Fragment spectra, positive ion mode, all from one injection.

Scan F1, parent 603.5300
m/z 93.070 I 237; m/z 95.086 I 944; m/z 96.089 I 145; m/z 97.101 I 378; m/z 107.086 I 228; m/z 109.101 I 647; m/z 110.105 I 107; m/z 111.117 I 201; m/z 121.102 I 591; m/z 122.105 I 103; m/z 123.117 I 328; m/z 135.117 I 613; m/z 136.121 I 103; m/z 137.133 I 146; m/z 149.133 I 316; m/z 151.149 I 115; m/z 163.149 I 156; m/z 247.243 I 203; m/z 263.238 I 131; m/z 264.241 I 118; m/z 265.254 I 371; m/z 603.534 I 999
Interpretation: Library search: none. Formula candidates: C34H71N2O6+ (87% of fragment height). Under C34H71N2O6+: fragment formulas: 265.254 C18H33O+, 263.238 C18H31O+, 247.243 C18H31+, 163.149 C12H19+, 151.149 C11H19+, 149.133 C11H17+, 137.133 C10H17+, 135.117 C10H15+, 123.117 C9H15+, 121.102 C9H13+, 111.117 C8H15+, 109.101 C8H13+, 107.086 C8H11+, 97.101 C7H13+, 95.086 C7H11+, 93.070 C7H9+. RT = 27.8 min

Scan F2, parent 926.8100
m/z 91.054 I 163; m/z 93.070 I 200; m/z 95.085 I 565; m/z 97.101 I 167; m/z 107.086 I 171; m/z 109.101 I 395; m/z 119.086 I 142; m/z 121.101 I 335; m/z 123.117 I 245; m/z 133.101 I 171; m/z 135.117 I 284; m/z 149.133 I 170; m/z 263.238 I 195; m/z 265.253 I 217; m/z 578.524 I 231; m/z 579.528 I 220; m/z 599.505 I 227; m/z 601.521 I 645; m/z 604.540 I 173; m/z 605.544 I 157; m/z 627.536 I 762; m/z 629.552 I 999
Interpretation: Tentative composition C59H108NO6+. RT = 27.8 min.
Peaks: 91.054 = C7H7+ | 93.070 = C7H9+ | 95.085 = C7H11+ | 97.101 = C7H13+ | 107.086 = C8H11+ | 109.101 = C8H13+ | 119.086 = C9H11+ | 121.101 = C9H13+ | 123.117 = C9H15+ | 133.101 = C10H13+ | 135.117 = C10H15+ | 149.133 = C11H17+ | 263.238 = C18H31O+ | 265.253 = C18H33O+ | 599.505 = C39H67O4+ | 601.521 = C39H69O4+ | 604.540 = C39H72O4+• | 627.536 = C41H71O4+ | 629.552 = C41H73O4+

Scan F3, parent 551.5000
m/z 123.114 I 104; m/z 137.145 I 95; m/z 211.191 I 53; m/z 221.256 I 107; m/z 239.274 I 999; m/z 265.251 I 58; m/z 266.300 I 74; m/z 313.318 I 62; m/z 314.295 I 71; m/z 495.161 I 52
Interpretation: Composition C35H67O4+; not identified further. A better scan would help confirm this. Estimated probability 0.98. RT = 27.8 min.
Peaks: 239.274 = C17H35+

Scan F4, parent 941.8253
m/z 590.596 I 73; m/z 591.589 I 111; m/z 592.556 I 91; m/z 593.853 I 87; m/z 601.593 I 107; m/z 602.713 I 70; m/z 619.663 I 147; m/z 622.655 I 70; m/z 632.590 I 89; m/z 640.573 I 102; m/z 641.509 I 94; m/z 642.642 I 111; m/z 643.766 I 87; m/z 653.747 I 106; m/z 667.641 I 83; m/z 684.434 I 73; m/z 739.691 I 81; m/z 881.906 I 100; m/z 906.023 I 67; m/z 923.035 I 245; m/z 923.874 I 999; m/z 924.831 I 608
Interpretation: Composition C59H109N2O6+; not identified further. Another ion of the same compound would help confirm this. RT = 27.8 min

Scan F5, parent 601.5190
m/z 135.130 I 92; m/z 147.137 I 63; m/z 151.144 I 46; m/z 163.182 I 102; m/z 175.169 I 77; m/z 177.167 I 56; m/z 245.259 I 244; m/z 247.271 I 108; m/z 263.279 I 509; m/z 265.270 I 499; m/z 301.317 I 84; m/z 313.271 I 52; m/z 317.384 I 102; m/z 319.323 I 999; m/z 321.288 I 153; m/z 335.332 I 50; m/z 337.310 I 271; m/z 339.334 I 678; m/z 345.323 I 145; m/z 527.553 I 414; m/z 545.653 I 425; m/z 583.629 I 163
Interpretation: Tentative composition C39H69O4+. RT = 27.9 min

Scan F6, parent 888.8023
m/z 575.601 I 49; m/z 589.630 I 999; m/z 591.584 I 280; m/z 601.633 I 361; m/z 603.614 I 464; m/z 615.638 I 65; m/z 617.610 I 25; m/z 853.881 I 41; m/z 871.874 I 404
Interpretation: Composition C56H106NO6+; not identified further. A better scan would help confirm this. RT = 28.0 min

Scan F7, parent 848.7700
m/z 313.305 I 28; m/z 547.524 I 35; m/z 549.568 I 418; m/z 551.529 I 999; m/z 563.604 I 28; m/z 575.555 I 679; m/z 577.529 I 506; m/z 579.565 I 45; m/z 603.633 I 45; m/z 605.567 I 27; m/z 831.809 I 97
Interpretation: Composition C53H102NO6+; not identified further. A better scan would help confirm this. RT = 28.0 min

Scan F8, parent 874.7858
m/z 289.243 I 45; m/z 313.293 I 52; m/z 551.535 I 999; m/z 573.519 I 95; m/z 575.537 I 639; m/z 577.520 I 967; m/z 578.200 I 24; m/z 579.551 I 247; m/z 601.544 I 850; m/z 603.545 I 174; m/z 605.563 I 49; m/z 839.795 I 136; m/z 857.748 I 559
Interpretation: Tentative composition C55H104NO6+. RT = 28.1 min

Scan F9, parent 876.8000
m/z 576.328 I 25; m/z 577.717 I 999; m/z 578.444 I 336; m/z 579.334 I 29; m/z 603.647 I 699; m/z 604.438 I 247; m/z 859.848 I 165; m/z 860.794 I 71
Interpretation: Composition C55H106NO6+; not identified further. A better scan would help confirm this. RT = 28.1 min

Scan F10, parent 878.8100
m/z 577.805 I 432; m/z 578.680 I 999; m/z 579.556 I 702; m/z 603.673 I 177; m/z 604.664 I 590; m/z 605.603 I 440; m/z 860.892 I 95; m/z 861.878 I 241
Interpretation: Tentative composition C55H106NO6+. The selected precursor is its M+2 isotope peak. RT = 28.2 min

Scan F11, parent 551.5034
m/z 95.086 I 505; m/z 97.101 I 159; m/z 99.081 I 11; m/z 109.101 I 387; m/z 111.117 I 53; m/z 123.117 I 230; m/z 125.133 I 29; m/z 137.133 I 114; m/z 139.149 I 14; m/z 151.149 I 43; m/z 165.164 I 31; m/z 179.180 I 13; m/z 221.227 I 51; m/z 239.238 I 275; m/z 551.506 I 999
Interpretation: Composition C35H67O4+; not identified further. Class: Glycerolipids. Estimated probability 1.00. RT = 28.2 min.
Peaks: 95.086 = C7H11+ | 97.101 = C7H13+ | 109.101 = C8H13+ | 111.117 = C8H15+ | 123.117 = C9H15+ | 125.133 = C9H17+ | 137.133 = C10H17+ | 151.149 = C11H19+ | 165.164 = C12H21+ | 221.227 = C16H29+ | 239.238 = C16H31O+ | 551.506 = precursor

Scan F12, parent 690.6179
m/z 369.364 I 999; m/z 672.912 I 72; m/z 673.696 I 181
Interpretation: Tentative composition C47H80NO2+. A better scan would help confirm this. RT = 28.3 min

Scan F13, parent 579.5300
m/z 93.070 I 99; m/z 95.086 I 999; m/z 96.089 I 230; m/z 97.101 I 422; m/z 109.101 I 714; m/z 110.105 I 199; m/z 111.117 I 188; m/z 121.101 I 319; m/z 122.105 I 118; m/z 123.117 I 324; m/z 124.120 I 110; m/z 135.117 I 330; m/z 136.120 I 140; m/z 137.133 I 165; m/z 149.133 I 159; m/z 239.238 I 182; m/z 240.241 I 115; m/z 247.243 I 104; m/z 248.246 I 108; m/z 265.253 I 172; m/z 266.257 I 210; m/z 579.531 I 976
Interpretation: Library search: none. No confident formula. Small ions: 149.133 C11H17+, 137.133 C10H17+, 135.117 C10H15+, 123.117 C9H15+, 121.101 C9H13+, 111.117 C8H15+, 109.101 C8H13+, 97.101 C7H13+, 95.086 C7H11+, 93.070 C7H9+. RT = 28.3 min

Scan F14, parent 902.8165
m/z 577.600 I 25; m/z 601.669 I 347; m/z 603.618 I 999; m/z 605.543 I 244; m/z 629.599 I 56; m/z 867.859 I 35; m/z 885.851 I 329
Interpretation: Composition C57H108NO6+; not identified further. A better scan would help confirm this. RT = 28.3 min

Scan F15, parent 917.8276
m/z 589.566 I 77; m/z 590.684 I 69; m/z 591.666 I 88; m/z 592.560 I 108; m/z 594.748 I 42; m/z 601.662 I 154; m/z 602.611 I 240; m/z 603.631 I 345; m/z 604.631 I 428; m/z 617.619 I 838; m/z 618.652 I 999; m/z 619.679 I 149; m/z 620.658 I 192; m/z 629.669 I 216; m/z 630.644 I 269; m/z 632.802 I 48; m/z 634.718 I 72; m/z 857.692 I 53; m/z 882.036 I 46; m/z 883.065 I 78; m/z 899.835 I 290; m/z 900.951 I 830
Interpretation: Tentative composition C57H109N2O6+. Another ion of the same compound would help confirm this. Estimated probability 0.72. RT = 28.4 min.
Peaks: 589.566 = C38H73N2O2+ | 601.662 = C43H85+ | 618.652 = C42H84NO+ | 619.679 = C43H87O+ | 629.669 = C43H85N2+

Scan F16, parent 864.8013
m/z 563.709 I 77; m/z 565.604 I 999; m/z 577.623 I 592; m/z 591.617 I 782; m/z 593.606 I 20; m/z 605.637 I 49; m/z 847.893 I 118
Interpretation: Composition C54H106NO6+; not identified further. A better scan would help confirm this. RT = 28.4 min

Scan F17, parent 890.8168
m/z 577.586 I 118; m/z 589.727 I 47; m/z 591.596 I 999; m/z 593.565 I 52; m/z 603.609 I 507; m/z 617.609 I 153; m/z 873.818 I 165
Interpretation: Tentative composition C56H108NO6+. Estimated probability 0.75. RT = 28.4 min.
Peaks: 603.609 = C41H79O2+ | 873.818 = C56H107NO5+•

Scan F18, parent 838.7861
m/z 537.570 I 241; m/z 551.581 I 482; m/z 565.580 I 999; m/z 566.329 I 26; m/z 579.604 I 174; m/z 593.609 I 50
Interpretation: Tentative composition C52H104NO6+. Estimated probability 0.86. RT = 28.5 min

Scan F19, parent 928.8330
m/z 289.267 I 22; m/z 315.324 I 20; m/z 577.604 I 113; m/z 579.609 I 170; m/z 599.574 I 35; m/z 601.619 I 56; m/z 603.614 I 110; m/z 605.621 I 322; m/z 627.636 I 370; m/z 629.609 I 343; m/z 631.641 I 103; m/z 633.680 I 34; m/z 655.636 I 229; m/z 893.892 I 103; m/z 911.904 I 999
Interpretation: Tentative composition C59H110NO6+. RT = 28.5 min

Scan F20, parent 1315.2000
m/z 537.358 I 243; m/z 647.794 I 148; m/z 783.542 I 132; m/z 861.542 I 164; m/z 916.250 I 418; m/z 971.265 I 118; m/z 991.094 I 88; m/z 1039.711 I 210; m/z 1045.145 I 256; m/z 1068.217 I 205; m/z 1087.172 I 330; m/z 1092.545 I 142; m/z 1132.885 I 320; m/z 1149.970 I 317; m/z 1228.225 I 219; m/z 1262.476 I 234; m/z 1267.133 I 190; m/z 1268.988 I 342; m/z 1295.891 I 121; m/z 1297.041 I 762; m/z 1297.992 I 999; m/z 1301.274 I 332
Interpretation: Composition C90H156NO4+; not identified further. Another ion of the same compound would help confirm this. Much of the strong signal is not assigned to this ion. RT = 28.6 min

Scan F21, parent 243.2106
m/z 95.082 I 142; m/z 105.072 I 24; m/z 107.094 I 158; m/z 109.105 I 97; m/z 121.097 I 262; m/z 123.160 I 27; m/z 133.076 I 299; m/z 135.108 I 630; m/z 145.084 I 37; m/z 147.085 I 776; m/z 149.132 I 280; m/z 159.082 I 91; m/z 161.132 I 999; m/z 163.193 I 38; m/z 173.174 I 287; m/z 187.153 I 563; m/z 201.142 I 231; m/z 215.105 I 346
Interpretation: Composition C18H27+; not identified further. A better scan would help confirm this. Much of the strong signal is not assigned to this ion. RT = 28.6 min

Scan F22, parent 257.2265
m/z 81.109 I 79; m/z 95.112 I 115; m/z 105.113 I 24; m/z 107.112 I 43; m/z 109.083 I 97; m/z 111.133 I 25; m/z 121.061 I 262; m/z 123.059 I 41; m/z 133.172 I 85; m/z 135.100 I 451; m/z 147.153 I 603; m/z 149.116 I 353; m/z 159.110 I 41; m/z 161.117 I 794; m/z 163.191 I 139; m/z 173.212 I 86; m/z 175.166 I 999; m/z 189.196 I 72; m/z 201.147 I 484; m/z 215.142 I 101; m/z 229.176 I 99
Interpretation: Composition C19H29+; not identified further. A better scan would help confirm this. Much of the strong signal is not assigned to this ion. RT = 28.6 min

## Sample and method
Mass spectrometer: LTQ Velos ETD
Run type: pooled QC
Method: LC-MS/MS lipidomics, positive mode
Study: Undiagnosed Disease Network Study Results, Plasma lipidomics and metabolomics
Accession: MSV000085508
